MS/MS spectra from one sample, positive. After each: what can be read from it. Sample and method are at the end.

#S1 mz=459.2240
strong (>30%): 334.139 [C16H20N3O5+] 459.222 [C23H31N4O6+ precursor]
medium (5-30%): 55.055 [C4H7+] 83.085 [C6H11+] 84.044 [C4H6NO+] 180.101 [C10H14NO2+] 187.086 [C11H11N2O+] 256.108 [C14H14N3O2+] 274.118 [C14H16N3O3+] 316.128 [C16H18N3O4+]
Best ion formula, uncertain: C23H31N4O6+. Eluted at 5.1 min.

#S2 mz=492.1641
strong (>30%): 492.165 [C27H26NO8+ precursor]
medium (5-30%): 86.096 [C5H12N+] 93.033 [C6H5O+] 107.049 [C7H7O+] 147.044 [C9H7O2+] 205.049 [C11H9O4+] 232.061 [C12H10NO4+] 278.065 [C13H12NO6+] 372.106 [C19H18NO7+] 398.122 [C21H20NO7+ (C6H6O lost)]
Ion C27H26NO8+, likely [M+H]+ of C27H25NO8; structure open. Eluted at 5.0 min.

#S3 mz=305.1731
strong (>30%): 149.060 [C9H9O2+] 151.075 [C9H11O2+] 180.102 191.106 [C12H15O2+]
medium (5-30%): 95.085 [C7H11+] 121.065 [C8H9O+] 121.089 135.080 [C9H11O+] 287.164 [C18H23O3+ (H2O lost)] 305.175 [C18H25O4+ precursor]
Best ion formula, uncertain: C18H25O4+. Eluted at 5.3 min.

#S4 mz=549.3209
strong (>30%): 126.022 [C2H8NO3S+] 478.261 [C26H40NO5S+ (H9NO3 lost)] 496.271 [C26H42NO6S+ (2 H2O + NH3 lost)]
medium (5-30%): 145.101 [C11H13+] 253.195 [C19H25+] 255.210 [C19H27+] 335.237 424.149 460.251 [C26H38NO4S+ (H11NO4 lost)] 514.281 [C26H44NO7S+ (H2O + NH3 lost)]
[M+NH4]+ of C26H45NO8S; a weak lead is CC(CC(O)C(=O)NCCS(=O)(=O)O)C1CCC2C3C(O)CC4CC(O)CCC4(C)C3CC(O)C12C or something close to it. Class: Steroids and steroid derivatives. Eluted at 5.1 min.
Structure candidates for C26H45NO8S [M+NH4]+, most likely first: 25% CC(CC(O)C(=O)NCCS(=O)(=O)O)C1CCC2C3C(O)CC4CC(O)CCC4(C)C3CC(O)C12C; 7% CC(CC(O)C(=O)NCCS(=O)(=O)O)C1CC(O)C2C3C(O)CC4CC(O)CCC4(C)C3CCC12C; 68% something else

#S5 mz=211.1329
strong (>30%): 67.054 [C5H7+] 81.070 [C6H9+] 91.054 [C7H7+] 105.070 [C8H9+] 119.086 [C9H11+ (C3H8O3 lost)] 121.101 [C9H13+ (C3H6O3 lost)] 123.117 [C9H15+ (C3H4O3 lost)] 147.117 [C11H15+ (CH2O2 + H2O lost)] 175.111 [C12H15O+ (2 H2O lost)]
medium (5-30%): 79.054 [C6H7+]
A weak lead: FA 12:2;O2, C12H20O4, [M+H-H2O]+. Eluted at 5.2 min.

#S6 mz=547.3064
strong (>30%): 126.022 [C2H8NO3S+] 387.252 [C24H35O4+] 512.267 [C26H42NO7S+ (H2O + NH3 lost)]
medium (5-30%): 86.096 [C5H12N+] 93.070 [C7H9+] 95.085 [C7H11+] 107.085 [C8H11+] 133.101 [C10H13+] 145.101 [C11H13+] 147.117 [C11H15+]
Best ion formula, uncertain: C26H47N2O8S+. Eluted at 5.1 min.

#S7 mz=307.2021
strong (>30%): 122.096 [C8H12N+] 182.117 [C10H16NO2+]
medium (5-30%): 55.054 [C4H7+] 83.085 [C6H11+] 126.091 [C7H12NO+] 164.107 [C10H14NO+] 247.180 [C15H23N2O+ (C2H4O2 lost)] 307.201 [C17H27N2O3+ precursor]
Best ion formula, uncertain: C17H27N2O3+. Eluted at 5.2 min.

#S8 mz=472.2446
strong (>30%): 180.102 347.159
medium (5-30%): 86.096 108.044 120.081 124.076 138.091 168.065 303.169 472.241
By mass alone: 138.091 C8H12NO+, 124.076 C7H10NO+, 120.081 C8H10N+, 108.044 C6H6NO+, 86.096 C5H12N+. Possible markers: 86.096 (leucine or isoleucine immonium). Tentative formulas, best first: C25H34N3O6+ 0.11. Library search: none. Eluted at 4.9 min.

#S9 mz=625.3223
strong (>30%): 70.065 [C4H8N+] 86.096 [C5H12N+] 377.169 [C19H25N2O6+] 470.228 [C25H32N3O6+] 500.239 [C26H34N3O7+]
medium (5-30%): 72.081 [C4H10N+] 84.081 [C5H10N+] 180.102 [C10H14NO2+] 301.154 [C17H21N2O3+] 625.318 [C33H45N4O8+ precursor]
Ion C33H45N4O8+, likely [M+H]+ of C33H44N4O8; structure open. Class: Tetrapyrroles and derivatives. Eluted at 4.9 min.

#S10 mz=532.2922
strong (>30%): 126.022 [C2H8NO3S+] 253.195 [C19H25+] 255.210 [C19H27+] 460.251 [C26H38NO4S+ (H8O4 lost)] 478.262 [C26H40NO5S+ (3 H2O lost)]
medium (5-30%): 145.101 [C11H13+] 157.101 [C12H13+] 159.117 [C12H15+] 335.237 [C24H31O+] 496.271 [C26H42NO6S+ (2 H2O lost)]
Ion C26H46NO8S+, likely [M+H]+ of C26H45NO8S; structure open. Class: Steroids and steroid derivatives. Eluted at 5.1 min.

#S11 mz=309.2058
strong (>30%): 67.054 [C5H7+] 79.054 [C6H7+] 81.070 [C6H9+] 93.070 [C7H9+] 144.081 273.184 [C18H25O2+ (2 H2O lost)] 291.194 [C18H27O3+ (H2O lost)]
medium (5-30%): 105.070 [C8H9+] 107.085 [C8H11+] 131.086 [C10H11+]
Ion formula C18H29O4+; adduct and structure open. Eluted at 5.2 min.

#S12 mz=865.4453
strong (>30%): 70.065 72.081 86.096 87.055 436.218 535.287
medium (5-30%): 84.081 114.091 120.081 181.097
By mass alone: 120.081 C8H10N+, 114.091 C6H12NO+, 87.055 C3H7N2O+, 86.096 C5H12N+, 84.081 C5H10N+, 72.081 C4H10N+, 70.065 C4H8N+. Possible markers: 120.081 (phenylalanine immonium), 86.096 (leucine or isoleucine immonium), 84.081 (lysine or pipecolate immonium). No confident formula. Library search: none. Eluted at 5.3 min.

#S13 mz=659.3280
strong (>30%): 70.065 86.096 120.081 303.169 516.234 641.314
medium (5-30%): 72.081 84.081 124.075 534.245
By mass alone: 124.075 C7H10NO+, 120.081 C8H10N+, 86.096 C5H12N+, 84.081 C5H10N+, 72.081 C4H10N+, 70.065 C4H8N+. Possible markers: 120.081 (phenylalanine immonium), 86.096 (leucine or isoleucine immonium), 84.081 (lysine or pipecolate immonium). Tentative formulas, best first: C33H47N4O10+ 0.18. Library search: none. Eluted at 5.0 min.

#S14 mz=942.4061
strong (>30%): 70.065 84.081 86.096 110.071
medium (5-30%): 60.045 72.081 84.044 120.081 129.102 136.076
By mass alone: 136.076 C8H10NO+, 129.102 C6H13N2O+, 120.081 C8H10N+, 110.071 C5H8N3+, 86.096 C5H12N+, 84.081 C5H10N+, 84.044 C4H6NO+, 72.081 C4H10N+, 70.065 C4H8N+, 60.045 C2H6NO+. Possible markers: 136.076 (tyrosine immonium), 110.071 (histidine immonium), 86.096 (leucine or isoleucine immonium). No confident formula. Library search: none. Eluted at 4.9 min.

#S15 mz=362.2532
strong (>30%): 67.054 [C5H7+] 69.070 [C5H9+] 79.054 [C6H7+] 81.070 [C6H9+] 93.070 [C7H9+] 95.086 [C7H11+] 107.086 [C8H11+] 137.096 [C9H13O+] 291.195 [C18H27O3+ (H9NO3 lost)] 309.206 [C18H29O4+ (2 H2O + NH3 lost)]
[M+NH4]+ of C18H32O6; a weak lead is delta14-9-PhytoF, CCC(O)C=CC(O)C1CC(O)C(CCCCCCCC(=O)O)O1 or something close to it. Eluted at 4.9 min.
Structure candidates for C18H32O6 [M+NH4]+, most likely first: 12% delta14-10-PhytoF, CCC(O)C=CC1OC(C(O)CCCCCCCC(=O)O)CC1O; 6% delta14-9-PhytoF, CCC(O)C=CC(O)C1CC(O)C(CCCCCCCC(=O)O)O1; 6% FA 18:2+4O, CCC(O)C1CC(O)C(C=CC(O)CCCCCCCC(=O)O)O1; 5% delta10-13-PhytoF, CCC1OC(C(O)C=CC(O)CCCCCCCC(=O)O)CC1O; 71% something else

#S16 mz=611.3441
strong (>30%): 180.102 [C10H14NO2+] 303.170 [C17H23N2O3+]
medium (5-30%): 124.076 [C7H10NO+] 126.022 138.091 [C8H12NO+] 478.262 514.283
weak (<5%): 120.081 [C8H10N+] 164.070 [C9H10NO2+] 460.250
Best ion formula, uncertain: C33H47N4O7+. Another ion of the same compound would help confirm this. Eluted at 5.3 min.

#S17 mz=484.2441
strong (>30%): 359.159 [C19H23N2O5+]
medium (5-30%): 55.054 [C4H7+] 83.086 [C6H11+] 110.060 [C6H8NO+] 152.070 [C8H10NO2+] 166.086 [C9H12NO2+] 180.102 [C10H14NO2+] 271.143 [C16H19N2O2+] 331.165 [C18H23N2O4+] 484.240 [C26H34N3O6+ precursor]
Ion C26H34N3O6+, likely [M+H]+ of C26H33N3O6; structure open. Eluted at 5.2 min.

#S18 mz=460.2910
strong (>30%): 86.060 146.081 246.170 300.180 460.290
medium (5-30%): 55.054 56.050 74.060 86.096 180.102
Tentative formulas, best first: C23H42NO8+ 0.88. Assuming C23H42NO8+: fragment formulas: 300.180 C15H26NO5+, 246.170 C12H24NO4+, 180.102 C10H14NO2+, 146.081 C6H12NO3+, 86.096 C5H12N+, 86.060 C4H8NO+, 74.060 C3H8NO+, 56.050 C3H6N+, 55.054 C4H7+. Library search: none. Eluted at 5.0 min.

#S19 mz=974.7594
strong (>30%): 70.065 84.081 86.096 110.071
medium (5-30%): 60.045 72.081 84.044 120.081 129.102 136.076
By mass alone: 136.076 C8H10NO+, 129.102 C6H13N2O+, 120.081 C8H10N+, 110.071 C5H8N3+, 86.096 C5H12N+, 84.081 C5H10N+, 84.044 C4H6NO+, 72.081 C4H10N+, 70.065 C4H8N+, 60.045 C2H6NO+. Possible markers: 136.076 (tyrosine immonium), 110.071 (histidine immonium), 86.096 (leucine or isoleucine immonium). No confident formula. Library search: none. Eluted at 4.9 min.

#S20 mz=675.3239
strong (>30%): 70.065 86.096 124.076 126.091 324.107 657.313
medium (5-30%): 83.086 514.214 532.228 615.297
Precursor loses H2O to 657.313. By mass alone: 126.091 C7H12NO+, 124.076 C7H10NO+, 86.096 C5H12N+, 83.086 C6H11+, 70.065 C4H8N+. Possible markers: 86.096 (leucine or isoleucine immonium), 70.065 (proline immonium). Tentative formulas, best first: C33H47N4O11+ 0.21. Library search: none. Eluted at 5.1 min.

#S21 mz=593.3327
strong (>30%): 285.159 [C17H21N2O2+] 343.164 [C19H23N2O4+] 344.172 [C19H24N2O4+•] 593.332 [C33H45N4O6+ precursor]
medium (5-30%): 136.076 [C8H10NO+] 164.070 [C9H10NO2+] 211.123 [C14H15N2+] 225.138 [C15H17N2+] 271.144 [C16H19N2O2+] 468.248 [C26H34N3O5+]
Ion C33H45N4O6+, likely [M+H]+ of C33H44N4O6; structure open. Class: Tetrapyrroles and derivatives. Eluted at 4.8 min.
Structure candidates for C33H44N4O6 [M+H]+, most likely first: 17% CCC1=C(C)C(CC2=NC(=Cc3[nH]c(CC4NC(=O)C(C)C4CC)c(C)c3CCC(=O)O)C(CCC(=O)O)=C2C)NC1=O (in silico); 83% something else

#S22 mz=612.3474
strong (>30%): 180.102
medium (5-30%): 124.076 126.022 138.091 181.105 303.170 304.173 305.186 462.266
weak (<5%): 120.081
By mass alone: 138.091 C8H12NO+, 124.076 C7H10NO+. No confident formula. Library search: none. Eluted at 5.3 min.

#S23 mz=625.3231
strong (>30%): 70.065 [C4H8N+] 83.086 [C6H11+] 126.091 [C7H12NO+] 136.076 [C8H10NO+] 148.075 [C9H10NO+] 150.091 [C9H12NO+] 164.070 [C9H10NO2+] 166.086 [C9H12NO2+] 182.081 [C9H12NO3+] 184.096 [C9H14NO3+]
Best ion formula, uncertain: C33H45N4O8+. Eluted at 5.2 min.

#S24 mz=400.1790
strong (>30%): 126.022 [C2H8NO3S+] 137.060 [C8H9O2+] 177.091 [C11H13O2+]
medium (5-30%): 69.070 [C5H9+] 81.070 [C6H9+] 109.065 [C7H9O+] 163.075 [C10H11O2+] 257.153 [C17H21O2+] 264.126 [C11H22NO4S+] 275.164 [C17H23O3+]
Ion C19H30NO6S+, likely [M+H]+ of C19H29NO6S; structure open. Eluted at 5.0 min.
Structure candidates for C19H29NO6S [M+H]+, most likely first: 17% Cc1cc(O)cc2c1OC(C)(CCCC(C)C(=O)NCCS(=O)(=O)O)CC2 (in silico); 83% something else

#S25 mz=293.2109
strong (>30%): 55.054 [C4H7+] 67.054 [C5H7+] 79.054 [C6H7+] 81.070 [C6H9+] 93.070 [C7H9+] 95.049 [C6H7O+] 108.081 168.102 275.199 [C18H27O2+ (H2O lost)] 293.211 [C18H29O3+ precursor]
Ion formula C18H29O3+; adduct and structure open. Class: Fatty Acyls. Eluted at 5.2 min.

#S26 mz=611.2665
strong (>30%): 126.022 [C2H8NO3S+] 335.236 460.250 [C23H40O7S+•] 478.261 514.283 [C26H44NO7S+ (H3NO3S lost)]
medium (5-30%): 70.065 [C4H8N+] 86.096 [C5H12N+] 180.102 [C10H14NO2+] 208.064 [C7H14NO4S+] 496.272
Ion C26H47N2O10S2+, likely [M+NH4]+ of C26H43NO10S2; structure open. Eluted at 4.9 min.
Structure candidates for C26H43NO10S2 [M+NH4]+, most likely first: 6% CC(CCC(=O)NCCS(=O)(=O)O)C1CCC2C3C(=O)CC4CC(OS(=O)(=O)O)CCC4(C)C3CC(O)C12C (in silico); 4% CC(CCC(=O)NCCS(=O)(=O)O)C1CCC2C3C(OS(=O)(=O)O)CC4CC(=O)CCC4(C)C3CC(O)C12C (in silico); 90% something else

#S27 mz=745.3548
strong (>30%): 620.271 [C32H38N5O8+] 745.354 [C39H49N6O9+ precursor]
medium (5-30%): 72.081 [C4H10N+] 84.081 [C5H10N+] 86.096 [C5H12N+] 136.076 [C8H10NO+] 164.070 [C9H10NO2+] 451.197 495.187 [C25H27N4O7+] 497.201 [C25H29N4O7+]
Best ion formula, uncertain: C39H49N6O9+. Eluted at 5.4 min.

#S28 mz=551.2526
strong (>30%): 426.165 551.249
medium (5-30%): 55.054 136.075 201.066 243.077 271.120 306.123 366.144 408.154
By mass alone: 136.075 C8H10NO+, 55.054 C4H7+. No confident formula. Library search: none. Eluted at 5.1 min.

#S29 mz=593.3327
strong (>30%): 285.159 [C17H21N2O2+] 343.165 [C19H23N2O4+] 344.172 [C19H24N2O4+•] 593.332 [C33H45N4O6+ precursor]
medium (5-30%): 136.076 [C8H10NO+] 164.070 [C9H10NO2+] 211.123 [C14H15N2+] 225.138 [C15H17N2+] 468.247 [C26H34N3O5+] 469.256
Ion C33H45N4O6+, likely [M+H]+ of C33H44N4O6; structure open. Class: Tetrapyrroles and derivatives. Eluted at 5.4 min.
Structure candidates for C33H44N4O6 [M+H]+, most likely first: 17% CCC1=C(C)C(CC2=NC(=Cc3[nH]c(CC4NC(=O)C(C)C4CC)c(C)c3CCC(=O)O)C(CCC(=O)O)=C2C)NC1=O (in silico); 83% something else

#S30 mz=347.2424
strong (>30%): 67.054 [C5H7+] 69.070 [C5H9+] 79.054 [C6H7+] 81.070 [C6H9+] 93.070 [C7H9+] 95.085 [C7H11+] 109.101 [C8H13+] 275.200 [C18H27O2+ (H8O4 lost)] 293.211 [C18H29O3+ (3 H2O lost)]
medium (5-30%): 311.223
Ion C18H35O6+, likely [M+H]+ of C18H34O6; structure open. Class: Fatty Acyls. Eluted at 5.3 min.
Structure candidates for C18H34O6 [M+H]+, most likely first: 30% Phloionic acid, O=C(O)CCCCCCCC(O)C(O)CCCCCCCC(=O)O; 4% 13-(2,3-dihydroxycyclopentyl)-6,7-dihydroxytridecanoic acid, O=C(O)CCCCC(O)C(O)CCCCCCC1CCC(O)C1O; 66% something else

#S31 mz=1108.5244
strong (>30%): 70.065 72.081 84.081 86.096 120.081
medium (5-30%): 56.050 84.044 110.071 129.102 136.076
By mass alone: 136.076 C8H10NO+, 129.102 C6H13N2O+, 120.081 C8H10N+, 110.071 C5H8N3+, 86.096 C5H12N+, 84.081 C5H10N+, 84.044 C4H6NO+, 72.081 C4H10N+, 70.065 C4H8N+, 56.050 C3H6N+. Possible markers: 136.076 (tyrosine immonium), 120.081 (phenylalanine immonium), 110.071 (histidine immonium). No confident formula. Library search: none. Eluted at 4.9 min.

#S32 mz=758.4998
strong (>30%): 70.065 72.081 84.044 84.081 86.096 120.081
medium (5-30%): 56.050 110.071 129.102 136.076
By mass alone: 136.076 C8H10NO+, 129.102 C6H13N2O+, 120.081 C8H10N+, 110.071 C5H8N3+, 86.096 C5H12N+, 84.081 C5H10N+, 84.044 C4H6NO+, 72.081 C4H10N+, 70.065 C4H8N+, 56.050 C3H6N+. Possible markers: 136.076 (tyrosine immonium), 120.081 (phenylalanine immonium), 110.071 (histidine immonium). No confident formula. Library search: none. Eluted at 5.2 min.

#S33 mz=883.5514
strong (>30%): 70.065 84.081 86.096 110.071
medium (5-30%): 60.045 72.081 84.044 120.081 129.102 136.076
By mass alone: 136.076 C8H10NO+, 129.102 C6H13N2O+, 120.081 C8H10N+, 110.071 C5H8N3+, 86.096 C5H12N+, 84.081 C5H10N+, 84.044 C4H6NO+, 72.081 C4H10N+, 70.065 C4H8N+, 60.045 C2H6NO+. Possible markers: 120.081 (phenylalanine immonium), 110.071 (histidine immonium), 86.096 (leucine or isoleucine immonium). No confident formula. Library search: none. Eluted at 5.0 min.

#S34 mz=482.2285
strong (>30%): 271.144 [C16H19N2O2+] 299.138 [C17H19N2O3+] 358.151 [C19H22N2O5+•] 359.159 [C19H23N2O5+] 482.228 [C26H32N3O6+ precursor]
medium (5-30%): 152.071 [C8H10NO2+] 226.111 [C14H14N2O+•] 269.128 [C16H17N2O2+] 330.157 [C18H22N2O4+•] 331.164 [C18H23N2O4+]
Best ion formula, uncertain: C26H32N3O6+. Possibly formed in the source. Eluted at 5.2 min.

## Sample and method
Organism: Mus musculus
Mass spectrometer: Q Exactive
Study: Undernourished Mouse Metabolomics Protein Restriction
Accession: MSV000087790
